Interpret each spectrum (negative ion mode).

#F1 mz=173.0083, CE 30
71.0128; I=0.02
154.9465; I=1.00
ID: Best ion formula, uncertain: C6H5O6-. The call may need more than this one scan. Much of the strong signal is not assigned to this ion. The spectrum may be mixed. It comes off at 137 s.

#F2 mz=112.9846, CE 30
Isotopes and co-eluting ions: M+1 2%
68.9947; I=1.00 [CF3- loss of CO2]
85.0284; I=0.02
112.9845; I=0.06 [precursor]
ID: [M-H]- of C2HF3O2, probably Trifluoroacetic acid, O=C(O)C(F)(F)F. Likely class: Carboxylic acids and derivatives. A better scan would help confirm this. It comes off at 140 s.
Structure candidates for C2HF3O2 [M-H]-, most likely first: Trifluoroacetic acid, O=C(O)C(F)(F)F (0.77) | other (0.23)

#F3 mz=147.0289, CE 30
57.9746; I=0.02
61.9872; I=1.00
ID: Reads as inorganic or metal-containing ion. The spectrum may be mixed. It comes off at 145 s.

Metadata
Organism: Mus musculus
Instrument: Thermo Q Exactive HF-X Orbitrap
Preparation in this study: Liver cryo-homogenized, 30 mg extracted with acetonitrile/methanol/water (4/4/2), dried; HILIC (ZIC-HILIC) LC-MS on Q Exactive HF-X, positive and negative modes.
Genotype: wild type
Treatment: fed (control)
Material: Liver
Extract: acetonitrile/methanol/water 4/4/2
Method: HILIC negative mode
Study: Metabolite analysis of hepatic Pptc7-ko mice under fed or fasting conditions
